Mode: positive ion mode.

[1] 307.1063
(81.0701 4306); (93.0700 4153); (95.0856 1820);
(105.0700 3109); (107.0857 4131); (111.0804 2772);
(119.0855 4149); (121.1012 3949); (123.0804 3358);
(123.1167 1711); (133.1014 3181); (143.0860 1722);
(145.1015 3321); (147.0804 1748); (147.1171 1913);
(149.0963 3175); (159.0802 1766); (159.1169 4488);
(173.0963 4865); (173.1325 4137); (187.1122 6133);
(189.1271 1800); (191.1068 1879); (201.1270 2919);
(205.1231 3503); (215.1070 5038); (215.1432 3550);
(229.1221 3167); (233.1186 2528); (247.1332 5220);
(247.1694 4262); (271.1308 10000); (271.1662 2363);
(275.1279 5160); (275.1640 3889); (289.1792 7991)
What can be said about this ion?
Fragments with one fitting formula: 159.1169 C12H15+, 149.0963 C10H13O+, 145.1015 C11H13+, 143.0860 C11H11+, 133.1014 C10H13+, 123.1167 C9H15+, 123.0804 C8H11O+, 121.1012 C9H13+, 119.0855 C9H11+, 111.0804 C7H11O+, 107.0857 C8H11+, 105.0700 C8H9+, 95.0856 C7H11+, 93.0700 C7H9+, 81.0701 C6H9+. No confident formula. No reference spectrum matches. Eluted at 9.6 min.

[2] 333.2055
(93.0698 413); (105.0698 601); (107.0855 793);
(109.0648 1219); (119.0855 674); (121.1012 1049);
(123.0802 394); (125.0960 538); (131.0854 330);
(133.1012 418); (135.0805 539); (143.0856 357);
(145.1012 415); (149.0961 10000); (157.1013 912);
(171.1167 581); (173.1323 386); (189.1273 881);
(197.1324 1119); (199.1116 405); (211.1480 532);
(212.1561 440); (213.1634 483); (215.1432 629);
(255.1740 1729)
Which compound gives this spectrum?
Fragments with one fitting formula: 171.1167 C13H15+, 157.1013 C12H13+, 149.0961 C10H13O+, 135.0805 C9H11O+, 125.0960 C8H13O+, 121.1012 C9H13+, 119.0855 C9H11+, 109.0648 C7H9O+, 107.0855 C8H11+, 105.0698 C8H9+. No confident formula. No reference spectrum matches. Eluted at 9.4 min.

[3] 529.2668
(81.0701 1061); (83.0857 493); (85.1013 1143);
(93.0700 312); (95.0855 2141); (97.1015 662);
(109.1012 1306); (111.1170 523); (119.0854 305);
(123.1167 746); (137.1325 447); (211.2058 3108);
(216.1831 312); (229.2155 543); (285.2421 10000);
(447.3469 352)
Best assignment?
Fragments with one fitting formula: 123.1167 C9H15+, 111.1170 C8H15+, 109.1012 C8H13+, 97.1015 C7H13+, 95.0855 C7H11+, 85.1013 C6H13+, 81.0701 C6H9+. No confident formula. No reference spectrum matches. Eluted at 9.6 min.

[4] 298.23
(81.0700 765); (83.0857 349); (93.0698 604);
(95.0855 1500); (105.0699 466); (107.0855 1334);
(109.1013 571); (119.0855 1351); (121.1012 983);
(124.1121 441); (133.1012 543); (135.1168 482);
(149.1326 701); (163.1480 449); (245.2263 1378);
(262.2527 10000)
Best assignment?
Fragments with one fitting formula: 149.1326 C11H17+, 121.1012 C9H13+, 109.1013 C8H13+, 107.0855 C8H11+, 95.0855 C7H11+, 93.0698 C7H9+, 81.0700 C6H9+. No confident formula. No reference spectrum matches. Eluted at 9.5 min.

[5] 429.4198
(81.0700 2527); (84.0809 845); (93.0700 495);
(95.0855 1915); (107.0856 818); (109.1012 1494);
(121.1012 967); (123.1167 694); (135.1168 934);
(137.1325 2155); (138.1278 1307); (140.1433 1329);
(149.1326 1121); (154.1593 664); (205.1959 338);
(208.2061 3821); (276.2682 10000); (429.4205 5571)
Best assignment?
Fragments with one fitting formula: 154.1593 C10H20N+, 149.1326 C11H17+, 140.1433 C9H18N+, 138.1278 C9H16N+, 137.1325 C10H17+, 135.1168 C10H15+, 123.1167 C9H15+, 121.1012 C9H13+, 109.1012 C8H13+, 107.0856 C8H11+, 95.0855 C7H11+, 84.0809 C5H10N+, 81.0700 C6H9+. No confident formula. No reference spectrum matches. Eluted at 9.4 min.

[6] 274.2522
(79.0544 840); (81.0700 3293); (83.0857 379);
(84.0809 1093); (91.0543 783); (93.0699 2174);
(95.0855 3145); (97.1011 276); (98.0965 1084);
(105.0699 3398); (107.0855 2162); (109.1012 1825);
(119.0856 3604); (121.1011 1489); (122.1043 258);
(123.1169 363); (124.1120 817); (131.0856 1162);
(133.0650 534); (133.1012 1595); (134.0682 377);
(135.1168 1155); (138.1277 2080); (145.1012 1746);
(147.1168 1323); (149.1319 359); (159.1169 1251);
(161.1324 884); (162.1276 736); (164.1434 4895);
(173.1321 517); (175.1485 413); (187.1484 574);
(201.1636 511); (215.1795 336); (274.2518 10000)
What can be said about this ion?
Fragments with one fitting formula: 173.1321 C13H17+, 164.1434 C11H18N+, 162.1276 C11H16N+, 161.1324 C12H17+, 159.1169 C12H15+, 149.1319 C11H17+, 147.1168 C11H15+, 145.1012 C11H13+, 138.1277 C9H16N+, 135.1168 C10H15+, 133.1012 C10H13+, 131.0856 C10H11+, 124.1120 C8H14N+, 123.1169 C9H15+, 121.1011 C9H13+, 119.0856 C9H11+, 109.1012 C8H13+, 107.0855 C8H11+, 105.0699 C8H9+, 98.0965 C6H12N+, 97.1011 C7H13+, 95.0855 C7H11+, 93.0699 C7H9+, 91.0543 C7H7+, 84.0809 C5H10N+, 83.0857 C6H11+, 81.0700 C6H9+, 79.0544 C6H7+. Often a marker: 91.0543 (benzyl or tropylium), 84.0809 (lysine or pipecolate immonium); isomers are possible. No confident formula. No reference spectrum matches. Eluted at 9.4 min.

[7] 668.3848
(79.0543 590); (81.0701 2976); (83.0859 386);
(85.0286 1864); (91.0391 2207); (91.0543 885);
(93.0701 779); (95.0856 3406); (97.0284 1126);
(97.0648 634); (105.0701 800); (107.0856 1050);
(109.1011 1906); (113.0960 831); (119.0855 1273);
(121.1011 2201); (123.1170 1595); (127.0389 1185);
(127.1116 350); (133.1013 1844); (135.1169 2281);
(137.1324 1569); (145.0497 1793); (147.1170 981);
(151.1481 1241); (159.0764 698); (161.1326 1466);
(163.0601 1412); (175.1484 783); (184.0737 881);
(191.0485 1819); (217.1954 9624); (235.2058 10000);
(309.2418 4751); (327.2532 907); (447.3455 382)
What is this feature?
Fragments with one fitting formula: 161.1326 C12H17+, 159.0764 C6H11N2O3+, 151.1481 C11H19+, 147.1170 C11H15+, 137.1324 C10H17+, 135.1169 C10H15+, 133.1013 C10H13+, 127.0389 C6H7O3+, 123.1170 C9H15+, 121.1011 C9H13+, 119.0855 C9H11+, 113.0960 C7H13O+, 109.1011 C8H13+, 107.0856 C8H11+, 105.0701 C8H9+, 97.0648 C6H9O+, 97.0284 C5H5O2+, 95.0856 C7H11+, 93.0701 C7H9+, 91.0543 C7H7+, 91.0391 C3H7O3+, 85.0286 C4H5O2+, 81.0701 C6H9+, 79.0543 C6H7+. No confident formula. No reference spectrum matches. Eluted at 9.4 min.

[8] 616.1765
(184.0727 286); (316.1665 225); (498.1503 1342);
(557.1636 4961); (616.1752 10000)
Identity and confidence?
No confident formula. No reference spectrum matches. Eluted at 9.4 min.

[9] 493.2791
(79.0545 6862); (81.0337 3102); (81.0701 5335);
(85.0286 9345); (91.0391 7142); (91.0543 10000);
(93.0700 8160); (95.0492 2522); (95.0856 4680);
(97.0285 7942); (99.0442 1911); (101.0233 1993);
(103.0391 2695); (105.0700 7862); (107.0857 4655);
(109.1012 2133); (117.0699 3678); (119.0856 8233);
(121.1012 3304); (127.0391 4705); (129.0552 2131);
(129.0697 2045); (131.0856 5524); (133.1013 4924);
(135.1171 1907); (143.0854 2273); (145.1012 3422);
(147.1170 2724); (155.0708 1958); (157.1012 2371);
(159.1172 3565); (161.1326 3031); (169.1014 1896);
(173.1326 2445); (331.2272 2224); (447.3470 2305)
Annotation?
Fragments with one fitting formula: 173.1326 C13H17+, 169.1014 C13H13+, 161.1326 C12H17+, 159.1172 C12H15+, 157.1012 C12H13+, 155.0708 C8H11O3+, 147.1170 C11H15+, 145.1012 C11H13+, 143.0854 C11H11+, 135.1171 C10H15+, 133.1013 C10H13+, 131.0856 C10H11+, 129.0697 C10H9+, 129.0552 C6H9O3+, 127.0391 C6H7O3+, 121.1012 C9H13+, 119.0856 C9H11+, 117.0699 C9H9+, 109.1012 C8H13+, 107.0857 C8H11+, 105.0700 C8H9+, 103.0391 C4H7O3+, 101.0233 C4H5O3+, 99.0442 C5H7O2+, 97.0285 C5H5O2+, 95.0856 C7H11+, 95.0492 C6H7O+, 93.0700 C7H9+, 91.0543 C7H7+, 91.0391 C3H7O3+, 85.0286 C4H5O2+, 81.0701 C6H9+, 81.0337 C5H5O+, 79.0545 C6H7+. Often a marker: 91.0543 (benzyl or tropylium); isomers are possible. No confident formula. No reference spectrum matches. Eluted at 9.7 min.

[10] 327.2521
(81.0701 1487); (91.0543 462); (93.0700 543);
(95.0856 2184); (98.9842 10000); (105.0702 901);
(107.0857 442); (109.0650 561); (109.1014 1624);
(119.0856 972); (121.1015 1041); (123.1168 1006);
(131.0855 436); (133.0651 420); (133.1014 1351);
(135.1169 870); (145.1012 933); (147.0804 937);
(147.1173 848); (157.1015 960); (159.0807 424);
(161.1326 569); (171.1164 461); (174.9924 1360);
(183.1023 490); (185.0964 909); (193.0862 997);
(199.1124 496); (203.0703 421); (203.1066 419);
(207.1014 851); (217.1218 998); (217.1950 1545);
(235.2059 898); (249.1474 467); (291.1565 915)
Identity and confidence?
Fragments with one fitting formula: 135.1169 C10H15+, 123.1168 C9H15+, 121.1015 C9H13+, 119.0856 C9H11+, 109.1014 C8H13+, 109.0650 C7H9O+, 105.0702 C8H9+, 95.0856 C7H11+, 93.0700 C7H9+, 81.0701 C6H9+. No confident formula. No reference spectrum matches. Eluted at 9.3 min.

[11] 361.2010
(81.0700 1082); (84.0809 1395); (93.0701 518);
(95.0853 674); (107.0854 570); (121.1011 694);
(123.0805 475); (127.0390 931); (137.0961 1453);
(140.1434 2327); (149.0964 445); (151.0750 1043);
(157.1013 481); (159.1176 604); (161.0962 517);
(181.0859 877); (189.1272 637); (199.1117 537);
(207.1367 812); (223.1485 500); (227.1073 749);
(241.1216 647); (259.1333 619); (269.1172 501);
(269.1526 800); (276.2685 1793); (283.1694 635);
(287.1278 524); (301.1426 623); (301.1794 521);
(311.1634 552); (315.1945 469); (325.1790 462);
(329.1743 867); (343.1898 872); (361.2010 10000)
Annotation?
Fragments with one fitting formula: 159.1176 C12H15+, 157.1013 C12H13+, 149.0964 C10H13O+, 140.1434 C9H18N+, 137.0961 C9H13O+, 127.0390 C6H7O3+, 123.0805 C8H11O+, 121.1011 C9H13+, 107.0854 C8H11+, 95.0853 C7H11+, 93.0701 C7H9+, 84.0809 C5H10N+, 81.0700 C6H9+. Often a marker: 84.0809 (lysine or pipecolate immonium); isomers are possible. No confident formula. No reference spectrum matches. Eluted at 9.6 min.

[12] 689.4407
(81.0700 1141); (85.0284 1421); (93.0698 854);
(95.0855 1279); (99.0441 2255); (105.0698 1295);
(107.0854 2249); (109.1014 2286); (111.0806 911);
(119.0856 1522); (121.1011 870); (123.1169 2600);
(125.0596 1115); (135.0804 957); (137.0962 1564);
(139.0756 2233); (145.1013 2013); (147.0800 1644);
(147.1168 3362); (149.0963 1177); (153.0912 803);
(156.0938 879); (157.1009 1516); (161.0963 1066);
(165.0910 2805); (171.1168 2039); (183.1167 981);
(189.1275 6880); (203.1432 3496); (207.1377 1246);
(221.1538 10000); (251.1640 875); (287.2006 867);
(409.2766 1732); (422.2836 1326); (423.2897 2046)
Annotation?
Fragments with one fitting formula: 171.1168 C13H15+, 157.1009 C12H13+, 149.0963 C10H13O+, 147.1168 C11H15+, 145.1013 C11H13+, 137.0962 C9H13O+, 135.0804 C9H11O+, 125.0596 C7H9O2+, 123.1169 C9H15+, 121.1011 C9H13+, 119.0856 C9H11+, 111.0806 C7H11O+, 109.1014 C8H13+, 107.0854 C8H11+, 105.0698 C8H9+, 99.0441 C5H7O2+, 95.0855 C7H11+, 93.0698 C7H9+, 85.0284 C4H5O2+, 81.0700 C6H9+. No confident formula. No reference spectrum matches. Eluted at 9.6 min.

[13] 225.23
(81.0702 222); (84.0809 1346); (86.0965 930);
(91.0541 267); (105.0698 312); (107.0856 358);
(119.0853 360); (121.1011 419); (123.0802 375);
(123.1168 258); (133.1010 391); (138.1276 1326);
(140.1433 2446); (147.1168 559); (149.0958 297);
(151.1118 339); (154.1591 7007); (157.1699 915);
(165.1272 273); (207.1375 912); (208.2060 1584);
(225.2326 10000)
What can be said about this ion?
No confident formula. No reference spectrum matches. Eluted at 9.5 min.

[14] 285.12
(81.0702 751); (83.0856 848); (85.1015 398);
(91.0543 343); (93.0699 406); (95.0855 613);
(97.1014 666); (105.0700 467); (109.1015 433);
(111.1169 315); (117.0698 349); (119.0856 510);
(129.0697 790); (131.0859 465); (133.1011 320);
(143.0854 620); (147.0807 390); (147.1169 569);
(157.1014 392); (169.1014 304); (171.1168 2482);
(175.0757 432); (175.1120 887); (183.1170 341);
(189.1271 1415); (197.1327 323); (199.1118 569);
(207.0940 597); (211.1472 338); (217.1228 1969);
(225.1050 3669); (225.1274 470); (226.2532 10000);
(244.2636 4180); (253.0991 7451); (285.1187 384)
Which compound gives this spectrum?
Fragments with one fitting formula: 147.1169 C11H15+, 143.0854 C11H11+, 129.0697 C10H9+, 119.0856 C9H11+, 97.1014 C7H13+, 95.0855 C7H11+, 83.0856 C6H11+, 81.0702 C6H9+. No confident formula. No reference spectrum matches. Eluted at 9.6 min.

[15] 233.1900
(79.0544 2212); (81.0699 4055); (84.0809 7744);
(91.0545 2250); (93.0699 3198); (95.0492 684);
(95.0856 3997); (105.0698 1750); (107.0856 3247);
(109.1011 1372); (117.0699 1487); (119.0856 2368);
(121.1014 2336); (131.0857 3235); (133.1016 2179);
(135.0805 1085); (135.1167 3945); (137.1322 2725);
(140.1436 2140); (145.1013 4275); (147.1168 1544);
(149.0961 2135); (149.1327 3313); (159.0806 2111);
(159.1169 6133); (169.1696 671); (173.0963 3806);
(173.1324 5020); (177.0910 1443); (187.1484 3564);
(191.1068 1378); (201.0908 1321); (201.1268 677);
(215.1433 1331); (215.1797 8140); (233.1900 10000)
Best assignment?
Fragments with one fitting formula: 173.1324 C13H17+, 159.1169 C12H15+, 149.1327 C11H17+, 149.0961 C10H13O+, 147.1168 C11H15+, 145.1013 C11H13+, 137.1322 C10H17+, 135.1167 C10H15+, 135.0805 C9H11O+, 133.1016 C10H13+, 131.0857 C10H11+, 121.1014 C9H13+, 119.0856 C9H11+, 117.0699 C9H9+, 109.1011 C8H13+, 107.0856 C8H11+, 105.0698 C8H9+, 95.0856 C7H11+, 95.0492 C6H7O+, 93.0699 C7H9+, 91.0545 C7H7+, 81.0699 C6H9+, 79.0544 C6H7+. Often a marker: 91.0545 (benzyl or tropylium); isomers are possible. No confident formula. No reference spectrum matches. Eluted at 9.6 min.

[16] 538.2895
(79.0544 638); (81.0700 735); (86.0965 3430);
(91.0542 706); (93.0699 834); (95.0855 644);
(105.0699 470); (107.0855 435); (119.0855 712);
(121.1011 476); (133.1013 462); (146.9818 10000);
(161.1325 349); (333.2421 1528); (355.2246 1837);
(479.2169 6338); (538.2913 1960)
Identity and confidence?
Fragments with one fitting formula: 119.0855 C9H11+, 95.0855 C7H11+, 93.0699 C7H9+, 91.0542 C7H7+, 86.0965 C5H12N+, 81.0700 C6H9+, 79.0544 C6H7+. No confident formula. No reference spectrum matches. Eluted at 9.4 min.

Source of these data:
Source given for the study: environmental samples
Instrument: Q Exactive
Extract: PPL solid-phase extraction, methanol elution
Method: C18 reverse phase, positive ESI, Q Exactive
Material: seawater dissolved organic matter
Latitude and longitude as deposited: 34.85 N, 121.56 W
Study: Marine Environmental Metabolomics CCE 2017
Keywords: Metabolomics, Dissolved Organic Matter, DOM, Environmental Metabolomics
